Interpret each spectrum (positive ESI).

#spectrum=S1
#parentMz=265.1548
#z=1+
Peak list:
- 89.1075 ... 14 C4H13N2+
- 145.0287 ... 28 C9H5O2+
- 177.0549 ... 100 C10H9O3+
- 265.1546 ... 7 C14H21N2O3+ precursor
Call: [M+H]+ of C14H20N2O3; probably Feruloylputrescine, COc1cc(C=CC(=O)NCCCCN)ccc1O or a near isomer. (p = 0.84). Observed at 1.2 min.
Possible structures for C14H20N2O3 [M+H]+ (probability): Feruloylputrescine, COc1cc(C=CC(=O)NCCCCN)ccc1O 0.32; 4,4-diamino-1-(4-hydroxy-3-methoxyphenyl)hept-1-en-3-one, CCCC(N)(N)C(=O)C=Cc1ccc(O)c(OC)c1 0.04; not listed 0.64

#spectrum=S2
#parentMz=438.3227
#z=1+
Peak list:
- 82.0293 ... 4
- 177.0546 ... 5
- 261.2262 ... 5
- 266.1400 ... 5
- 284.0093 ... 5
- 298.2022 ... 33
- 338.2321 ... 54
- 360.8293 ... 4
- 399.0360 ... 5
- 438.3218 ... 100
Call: Candidate ion formulas, none certain: C25H44NO5+, score 0.66. Under C25H44NO5+: fragments: 338.2321 C19H32NO4+, 298.2022 C16H28NO4+, 266.1400 C14H20NO4+, 177.0546 C10H9O3+, 82.0293 C4H4NO+. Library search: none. Observed at 3.8 min.

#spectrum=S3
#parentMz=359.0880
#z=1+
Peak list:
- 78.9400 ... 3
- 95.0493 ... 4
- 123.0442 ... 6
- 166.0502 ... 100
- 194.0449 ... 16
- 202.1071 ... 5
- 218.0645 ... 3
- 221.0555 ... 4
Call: Candidate ion formulas, none certain: C12H20N2NaO7S+, score 0.59. Top candidate: [M+Na]+ of C12H20N2O7S. Under C12H20N2NaO7S+: fragments: 202.1071 C9H16NO4+, 194.0449 C9H8NO4+, 166.0502 C8H8NO3+, 123.0442 C7H7O2+. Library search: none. Observed at 3.8 min.

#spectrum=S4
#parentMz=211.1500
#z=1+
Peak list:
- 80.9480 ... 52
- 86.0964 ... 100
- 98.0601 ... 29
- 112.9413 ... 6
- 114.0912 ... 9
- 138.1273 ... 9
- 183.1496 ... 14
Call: Formula: undetermined. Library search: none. Observed at 3.8 min.

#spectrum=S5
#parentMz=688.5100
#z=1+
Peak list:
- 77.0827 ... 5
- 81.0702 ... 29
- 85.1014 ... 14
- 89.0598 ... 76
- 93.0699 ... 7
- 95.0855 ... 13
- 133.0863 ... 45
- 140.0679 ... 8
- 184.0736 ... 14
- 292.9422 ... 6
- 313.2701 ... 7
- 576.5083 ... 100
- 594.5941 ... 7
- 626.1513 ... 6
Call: By mass alone: 133.0863 C6H13O3+, 95.0855 C7H11+, 93.0699 C7H9+, 89.0598 C4H9O2+, 85.1014 C6H13+, 81.0702 C6H9+. Commonly read as 133.0863 (polyethylene glycol unit), 89.0598 (polyethylene glycol unit), though other structures fit. Formula: undetermined. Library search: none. Observed at 5.4 min.

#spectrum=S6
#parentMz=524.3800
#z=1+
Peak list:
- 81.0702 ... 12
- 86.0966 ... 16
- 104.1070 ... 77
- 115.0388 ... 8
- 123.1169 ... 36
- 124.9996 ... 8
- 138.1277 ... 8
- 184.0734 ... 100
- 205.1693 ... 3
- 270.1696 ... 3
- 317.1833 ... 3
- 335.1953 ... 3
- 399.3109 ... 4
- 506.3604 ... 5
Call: By mass alone: 138.1277 C9H16N+, 123.1169 C9H15+, 115.0388 C5H7O3+, 104.1070 C5H14NO+, 86.0966 C5H12N+, 81.0702 C6H9+. Commonly read as 104.1070 (choline), though other structures fit. Formula: undetermined. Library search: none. Observed at 5.4 min.

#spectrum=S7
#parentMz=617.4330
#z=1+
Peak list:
- 145.0285 ... 24 C9H5O2+
- 177.0546 ... 100 C10H9O3+
Call: Best ion formula, uncertain: C39H57N2O4+. (p = 0.77). Observed at 6.1 min.

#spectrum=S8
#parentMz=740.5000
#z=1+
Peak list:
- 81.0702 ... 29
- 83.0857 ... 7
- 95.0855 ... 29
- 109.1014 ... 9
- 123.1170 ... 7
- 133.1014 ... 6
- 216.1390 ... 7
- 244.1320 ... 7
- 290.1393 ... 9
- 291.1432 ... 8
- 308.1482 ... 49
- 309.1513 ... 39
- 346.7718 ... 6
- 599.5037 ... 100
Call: By mass alone: 133.1014 C10H13+, 123.1170 C9H15+, 109.1014 C8H13+, 95.0855 C7H11+, 83.0857 C6H11+, 81.0702 C6H9+. Candidate ion formulas, none certain: C37H76NO9P2+, score 0.20. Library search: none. Observed at 6.5 min.

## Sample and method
Sample origin: Zea mays
Mass spectrometer: Q-Exactive
Preparation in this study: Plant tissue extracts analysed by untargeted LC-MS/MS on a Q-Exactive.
Run details: time: time point T3; treatment: uninoculated control; material: root
Data set: Corn Time Laps II
MassIVE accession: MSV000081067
